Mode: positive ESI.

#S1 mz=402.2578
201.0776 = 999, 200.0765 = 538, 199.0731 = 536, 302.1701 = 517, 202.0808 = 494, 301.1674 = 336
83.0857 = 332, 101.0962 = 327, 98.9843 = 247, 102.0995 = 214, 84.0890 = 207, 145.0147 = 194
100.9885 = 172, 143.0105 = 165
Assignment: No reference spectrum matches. Formula: undetermined. Fragments with one fitting formula: 101.0962 C6H13O+, 83.0857 C6H11+. RT = 10.3 min

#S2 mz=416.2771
199.0731 = 999 (C6H16O5P+), 299.1620 = 774 (C12H28O6P+ (*OP(=O)(OCCOCCCC)OCCOCCCC)), 127.1118 = 359 (C8H15O+), 399.2506 = 322 (C18H40O7P+ (NH3 lost)), 101.0962 = 199 (C6H13O+ (*CCOCCCC)), 83.0857 = 194 (C6H11+)
143.0105 = 119 (C2H8O5P+), 98.9843 = 102 (H4O4P+), 87.0443 = 65 (C4H7O2+), 109.1014 = 44 (C8H13+), 163.0967 = 40 (C7H15O4+), 124.9998 = 39
243.0998 = 36, 183.1014 = 35
Assignment: Likely Tri(butoxyethyl)phosphate, CCCCOCCOP(=O)(OCCOCCCC)OCCOCCCC (C18H39O7P, [M+NH4]+). Class: Organic phosphoric acids and derivatives. (p = 0.77). RT = 10.3 min.
Possible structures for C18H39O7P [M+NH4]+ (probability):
Tri(butoxyethyl)phosphate, CCCCOCCOP(=O)(OCCOCCCC)OCCOCCCC, p=77%
tris[2-(2-methylpropoxy)ethyl] phosphate, CC(C)COCCOP(=O)(OCCOCC(C)C)OCCOCC(C)C, p=8%
not listed, p=15%

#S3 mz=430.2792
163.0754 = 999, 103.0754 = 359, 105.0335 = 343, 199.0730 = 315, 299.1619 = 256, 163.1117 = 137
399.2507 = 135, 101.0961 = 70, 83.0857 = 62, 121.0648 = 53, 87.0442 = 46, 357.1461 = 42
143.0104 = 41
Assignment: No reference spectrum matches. Formula: undetermined. Fragments with one fitting formula: 163.1117 C11H15O+, 121.0648 C8H9O+, 103.0754 C5H11O2+, 101.0961 C6H13O+, 83.0857 C6H11+. RT = 10.4 min

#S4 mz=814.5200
399.2508 = 999 (C18H40O7P+), 299.1620 = 678 (C12H28O6P+), 199.0731 = 674 (C6H16O5P+), 83.0858 = 126 (C6H11+), 101.0961 = 122 (C6H13O+), 143.0105 = 65 (C2H8O5P+)
91.8914 = 53, 89.0596 = 43 (C4H9O2+), 87.0442 = 41 (C4H7O2+), 119.0853 = 34
Assignment: Tentatively Tri(butoxyethyl)phosphate, CCCCOCCOP(=O)(OCCOCCCC)OCCOCCCC (C18H39O7P, [2M+NH4]+). Class: Organic phosphoric acids and derivatives. This ion alone may not settle the call. (p = 0.69). RT = 10.4 min

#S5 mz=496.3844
173.1538 = 999 (C10H21O2+), 115.1119 = 452 (C7H15O+), 115.0755 = 365 (C6H11O2+), 117.0911 = 235 (C6H13O2+), 199.1686 = 197 (C12H23O2+), 87.0442 = 195 (C4H7O2+)
105.0700 = 170 (C8H9+), 241.2164 = 155 (C15H29O2+), 496.3875 = 153 (precursor), 89.0599 = 128 (C4H9O2+), 210.1856 = 112 (C13H24NO+), 271.1541 = 92 (C14H23O5+)
97.0648 = 89 (C6H9O+), 133.0859 = 83
Assignment: Ion formula probably C25H54NO8+. The call may need more than this one scan. (p = 0.67). RT = 10.4 min

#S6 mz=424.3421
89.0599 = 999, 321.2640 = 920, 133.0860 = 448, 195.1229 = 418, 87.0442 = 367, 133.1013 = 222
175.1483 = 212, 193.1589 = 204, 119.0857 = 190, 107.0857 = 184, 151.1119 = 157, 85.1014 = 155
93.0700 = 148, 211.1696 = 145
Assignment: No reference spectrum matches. Formula: undetermined. Fragments with one fitting formula: 151.1119 C10H15O+, 119.0857 C9H11+, 107.0857 C8H11+, 93.0700 C7H9+, 89.0599 C4H9O2+, 87.0442 C4H7O2+, 85.1014 C6H13+. Often a marker: 89.0599 (polyethylene glycol unit); isomers are possible. RT = 10.4 min

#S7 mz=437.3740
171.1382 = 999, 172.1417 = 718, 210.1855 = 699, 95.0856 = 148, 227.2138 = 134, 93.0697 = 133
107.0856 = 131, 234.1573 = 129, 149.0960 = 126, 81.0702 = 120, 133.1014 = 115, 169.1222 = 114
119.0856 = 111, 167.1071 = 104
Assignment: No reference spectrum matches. Formula: undetermined. Fragments with one fitting formula: 171.1382 C10H19O2+, 169.1222 C10H17O2+, 167.1071 C10H15O2+, 149.0960 C10H13O+, 119.0856 C9H11+, 107.0856 C8H11+, 95.0856 C7H11+, 93.0697 C7H9+, 81.0702 C6H9+. RT = 10.5 min

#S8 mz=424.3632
89.0598 = 999, 133.0859 = 795, 239.1490 = 509 (C10H23O6+ (C12H27N lost)), 87.0442 = 289 (C4H7O2+), 131.0703 = 282 (C6H11O3+), 121.0860 = 249 (C5H13O3+)
207.1228 = 230 (C9H19O5+), 407.3368 = 113 (C22H47O6+ (NH3 lost)), 85.1013 = 103 (C6H13+), 103.0754 = 102 (C5H11O2+), 177.1122 = 91, 195.1227 = 53 (C8H19O5+)
151.0966 = 45 (C6H15O4+)
Assignment: Tentatively Laureth-5, CCCCCCCCCCCCOCCOCCOCCOCCOCCO or a related isomer (C22H46O6, [M+NH4]+). Class: Organooxygen compounds. (p = 0.65). RT = 10.5 min.
Possible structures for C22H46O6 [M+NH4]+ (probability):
Laureth-5, CCCCCCCCCCCCOCCOCCOCCOCCOCCO, p=65%
not listed, p=35%

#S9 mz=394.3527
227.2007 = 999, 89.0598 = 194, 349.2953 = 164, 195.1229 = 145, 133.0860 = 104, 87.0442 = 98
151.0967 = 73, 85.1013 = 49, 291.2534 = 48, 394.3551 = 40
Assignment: The ion is C21H48NO5+. A better scan would help confirm this. Some main peaks are unassigned, so the spectrum may be mixed. RT = 10.5 min

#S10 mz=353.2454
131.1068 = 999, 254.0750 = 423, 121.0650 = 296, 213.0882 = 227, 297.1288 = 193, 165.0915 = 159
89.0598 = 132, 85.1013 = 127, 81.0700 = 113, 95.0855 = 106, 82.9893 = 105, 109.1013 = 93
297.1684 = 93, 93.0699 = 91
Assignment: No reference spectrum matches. Formula: undetermined. Fragments with one fitting formula: 165.0915 C10H13O2+, 131.1068 C7H15O2+, 121.0650 C8H9O+, 109.1013 C8H13+, 95.0855 C7H11+, 93.0699 C7H9+, 89.0598 C4H9O2+, 85.1013 C6H13+, 81.0700 C6H9+. RT = 10.6 min

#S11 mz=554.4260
228.1963 = 999 (C13H26NO2+), 133.1012 = 555, 153.0914 = 497 (C9H13O2+), 209.1538 = 483 (C13H21O2+), 95.0855 = 411 (C7H11+), 175.1484 = 355 (C13H19+)
87.0442 = 353 (C4H7O2+), 93.0701 = 345 (C7H9+), 255.2317 = 342 (C16H31O2+), 89.0600 = 335 (C4H9O2+), 173.1322 = 322 (C13H17+), 119.0858 = 312 (C9H11+)
151.1120 = 300 (C10H15O+), 109.1014 = 290 (C8H13+)
Assignment: Ion formula probably C28H60NO9+. The call may need more than this one scan. (p = 0.57). RT = 10.6 min

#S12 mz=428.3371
95.0855 = 999 (C7H11+), 133.1012 = 713, 109.1012 = 697 (C8H13+), 93.0700 = 684 (C7H9+), 201.1480 = 617 (C11H21O3+), 311.2942 = 608 (C20H39O2+ (C4H7NO3 lost))
175.1480 = 598 (C13H19+), 119.0855 = 551 (C9H11+), 137.0960 = 512 (C9H13O+), 107.0855 = 511 (C8H11+), 226.1801 = 509 (C13H24NO2+), 135.1168 = 507 (C10H15+)
81.0701 = 483 (C6H9+), 151.1118 = 470 (C10H15O+)
Assignment: Ion formula probably C24H46NO5+. (p = 0.83). RT = 10.6 min

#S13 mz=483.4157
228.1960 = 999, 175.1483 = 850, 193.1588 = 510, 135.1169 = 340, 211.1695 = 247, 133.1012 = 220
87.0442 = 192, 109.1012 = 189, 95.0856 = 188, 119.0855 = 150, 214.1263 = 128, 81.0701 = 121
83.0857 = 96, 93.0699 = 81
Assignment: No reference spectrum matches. Formula candidates: C28H55N2O4+ 0.82. Assuming C28H55N2O4+: peaks explained: 228.1960 C13H26NO2+, 211.1695 C13H23O2+, 193.1588 C13H21O+, 175.1483 C13H19+, 135.1169 C10H15+, 119.0855 C9H11+, 109.1012 C8H13+, 95.0856 C7H11+, 93.0699 C7H9+, 87.0442 C4H7O2+, 83.0857 C6H11+, 81.0701 C6H9+. RT = 10.6 min

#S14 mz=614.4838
173.1538 = 999 (C10H21O2+), 89.0598 = 681 (C4H9O2+), 115.1119 = 513 (C7H15O+), 133.0861 = 423, 187.1120 = 403 (C13H15O+), 117.0910 = 339 (C6H13O2+)
251.0473 = 242, 569.3173 = 209, 105.0337 = 191 (C7H5O+), 321.1254 = 184, 391.2053 = 141, 435.2294 = 122
101.0962 = 114 (C6H13O+), 231.1955 = 104 (C13H27O3+)
Assignment: Ion formula probably C31H68NO10+. (p = 0.57). RT = 10.6 min.
Possible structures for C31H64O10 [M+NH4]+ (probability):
CCCCCCCCCCCCCOCCOCCOCCOCCOCCOCCOCCOCCOCCO, p=14%
CCCCCCCOCCOCCOCCOCCOCCOCCOCCOCCOCCOCCCCCC, p=7%
CCCCCCCCOCCOCCOCCOCCOCCOCCOCCOCCOCCOCCCCC, p=4%
not listed, p=75%

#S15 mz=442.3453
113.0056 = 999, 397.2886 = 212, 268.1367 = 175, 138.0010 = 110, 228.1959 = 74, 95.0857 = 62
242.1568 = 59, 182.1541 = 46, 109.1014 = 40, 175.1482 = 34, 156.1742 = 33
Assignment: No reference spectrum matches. Formula: undetermined. Precursor loses C2H7N to 397.2886. Fragments with one fitting formula: 95.0857 C7H11+. RT = 10.6 min

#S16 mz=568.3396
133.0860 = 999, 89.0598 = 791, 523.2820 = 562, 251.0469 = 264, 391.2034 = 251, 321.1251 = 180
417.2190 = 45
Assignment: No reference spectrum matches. Formula candidates: C30H51NO7P+ 0.86. If right, neutral C30H50NO7P, [M+H]+. Assuming C30H51NO7P+: peaks explained: 523.2820 C28H44O7P+, 391.2034 C22H32O4P+, 321.1251 C17H22O4P+, 251.0469 C12H12O4P+. Precursor loses C2H7N to 523.2820. RT = 10.7 min

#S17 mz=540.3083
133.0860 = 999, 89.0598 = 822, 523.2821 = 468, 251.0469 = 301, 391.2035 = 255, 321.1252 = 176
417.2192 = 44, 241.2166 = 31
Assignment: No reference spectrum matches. Formula candidates: C28H47NO7P+ 0.86. Assuming C28H47NO7P+: fragment formulas: 523.2821 C28H44O7P+, 391.2035 C22H32O4P+, 321.1252 C17H22O4P+, 251.0469 C12H12O4P+. Precursor loses NH3 to 523.2821. RT = 10.7 min

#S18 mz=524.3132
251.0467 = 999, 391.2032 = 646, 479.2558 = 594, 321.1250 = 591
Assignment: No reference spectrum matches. Formula candidates: C28H47NO6P+ 0.47. Precursor loses C2H7N to 479.2558. RT = 10.7 min

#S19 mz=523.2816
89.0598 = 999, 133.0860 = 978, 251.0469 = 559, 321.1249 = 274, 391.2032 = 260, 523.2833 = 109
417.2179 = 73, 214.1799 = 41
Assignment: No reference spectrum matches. Formula: undetermined. Fragments with one fitting formula: 89.0598 C4H9O2+. Often a marker: 89.0598 (polyethylene glycol unit); isomers are possible. RT = 10.7 min

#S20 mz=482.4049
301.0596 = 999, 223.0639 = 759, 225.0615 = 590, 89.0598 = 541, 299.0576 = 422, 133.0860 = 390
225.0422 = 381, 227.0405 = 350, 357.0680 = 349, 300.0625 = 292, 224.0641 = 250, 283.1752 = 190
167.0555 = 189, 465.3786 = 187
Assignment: C25H56NO7+; most likely C25H52O7 as [M+NH4]+. No structure assigned. RT = 10.7 min

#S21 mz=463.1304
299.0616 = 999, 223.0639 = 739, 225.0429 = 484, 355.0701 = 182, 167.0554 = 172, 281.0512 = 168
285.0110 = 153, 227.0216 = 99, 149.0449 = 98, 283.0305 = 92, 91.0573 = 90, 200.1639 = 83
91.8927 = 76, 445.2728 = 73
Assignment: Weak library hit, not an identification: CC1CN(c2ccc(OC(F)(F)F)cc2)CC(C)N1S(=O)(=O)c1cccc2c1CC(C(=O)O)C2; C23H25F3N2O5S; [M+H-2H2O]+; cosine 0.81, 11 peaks. Formula: undetermined. Fragments with one fitting formula: 149.0449 C5H9O5+. RT = 10.8 min

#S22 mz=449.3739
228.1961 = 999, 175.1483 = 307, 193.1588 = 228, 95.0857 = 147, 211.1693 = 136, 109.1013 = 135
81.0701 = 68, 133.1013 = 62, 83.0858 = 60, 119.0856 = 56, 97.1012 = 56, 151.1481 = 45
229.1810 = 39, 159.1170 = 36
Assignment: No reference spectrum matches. Formula candidates: C27H49N2O3+ 0.81. If right, neutral C27H48N2O3, [M+H]+. Assuming C27H49N2O3+: fragments: 228.1961 C13H26NO2+, 211.1693 C13H23O2+, 193.1588 C13H21O+, 175.1483 C13H19+, 151.1481 C11H19+, 119.0856 C9H11+, 109.1013 C8H13+, 97.1012 C7H13+, 95.0857 C7H11+, 83.0858 C6H11+, 81.0701 C6H9+. RT = 10.8 min

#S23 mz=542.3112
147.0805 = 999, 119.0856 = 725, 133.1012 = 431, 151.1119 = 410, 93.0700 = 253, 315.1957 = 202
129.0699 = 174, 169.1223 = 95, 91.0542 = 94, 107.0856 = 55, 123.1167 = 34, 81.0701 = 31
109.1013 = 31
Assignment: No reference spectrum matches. Formula candidates: C31H44NO7+ 0.79. Assuming C31H44NO7+: assigned ions: 315.1957 C20H27O3+, 169.1223 C10H17O2+, 151.1119 C10H15O+, 147.0805 C10H11O+, 129.0699 C10H9+, 119.0856 C9H11+, 107.0856 C8H11+, 93.0700 C7H9+, 91.0542 C7H7+. RT = 10.8 min

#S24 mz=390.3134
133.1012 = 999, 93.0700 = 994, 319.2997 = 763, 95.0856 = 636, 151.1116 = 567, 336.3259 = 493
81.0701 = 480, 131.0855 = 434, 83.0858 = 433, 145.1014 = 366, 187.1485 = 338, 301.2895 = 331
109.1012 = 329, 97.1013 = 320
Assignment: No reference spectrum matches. Formula: undetermined. Fragments with one fitting formula: 151.1116 C10H15O+, 145.1014 C11H13+, 131.0855 C10H11+, 109.1012 C8H13+, 97.1013 C7H13+, 95.0856 C7H11+, 93.0700 C7H9+, 83.0858 C6H11+, 81.0701 C6H9+. RT = 10.9 min

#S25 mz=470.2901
156.1384 = 999 (C9H18NO+), 98.0965 = 361 (C6H12N+), 147.0805 = 297 (C10H11O+), 119.0855 = 205 (C9H11+), 151.1122 = 144 (C10H15O+), 133.1009 = 125
228.1964 = 121 (C13H26NO2+), 95.0855 = 112 (C7H11+), 93.0701 = 111 (C7H9+), 81.0700 = 107 (C6H9+), 109.1012 = 100 (C8H13+), 435.2915 = 70
97.1012 = 62 (C7H13+), 123.0803 = 55 (C8H11O+)
Assignment: Ion formula probably C28H40NO5+. (p = 0.54). RT = 10.9 min

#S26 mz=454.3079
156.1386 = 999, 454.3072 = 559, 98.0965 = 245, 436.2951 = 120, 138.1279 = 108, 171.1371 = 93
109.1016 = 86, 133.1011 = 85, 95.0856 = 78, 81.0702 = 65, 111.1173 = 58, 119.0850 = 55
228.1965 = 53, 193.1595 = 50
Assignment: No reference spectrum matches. Formula candidates: C27H40N3O3+ 0.10. Fragments with one fitting formula: 156.1386 C9H18NO+, 138.1279 C9H16N+, 111.1173 C8H15+, 109.1016 C8H13+, 98.0965 C6H12N+, 95.0856 C7H11+, 81.0702 C6H9+. RT = 10.9 min

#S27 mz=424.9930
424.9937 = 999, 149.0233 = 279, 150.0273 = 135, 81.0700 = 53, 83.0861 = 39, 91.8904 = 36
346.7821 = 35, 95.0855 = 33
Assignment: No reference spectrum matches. Formula: undetermined. Fragments with one fitting formula: 95.0855 C7H11+, 83.0861 C6H11+, 81.0700 C6H9+. RT = 11.0 min

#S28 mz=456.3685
229.1801 = 999 (C13H25O3+), 95.0856 = 140 (C7H11+), 210.1851 = 101 (C13H24NO+), 81.0701 = 73 (C6H9+), 155.1430 = 63 (C10H19O+), 109.1012 = 49 (C8H13+)
85.1014 = 46 (C6H13+), 173.1539 = 46 (C10H21O2+), 228.1953 = 39, 89.0599 = 33, 175.1481 = 31
Assignment: Ion formula probably C26H50NO5+. RT = 11.0 min

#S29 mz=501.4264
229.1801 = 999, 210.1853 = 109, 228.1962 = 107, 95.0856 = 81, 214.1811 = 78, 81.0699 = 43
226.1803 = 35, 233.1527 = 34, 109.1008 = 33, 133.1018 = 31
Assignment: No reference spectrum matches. Formula candidates: C28H57N2O5+ 0.67. Assuming C28H57N2O5+: main product ions: 229.1801 C13H25O3+, 228.1962 C13H26NO2+, 214.1811 C12H24NO2+, 210.1853 C13H24NO+, 95.0856 C7H11+, 81.0699 C6H9+. RT = 11.0 min

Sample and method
Source given for the study: Ocean Environmental Samples
Mass spectrometer: Q Exactive
Method: Q Exactive LC-MS
Data set: 220420 PlumesBlooms EnvMetabOrbi
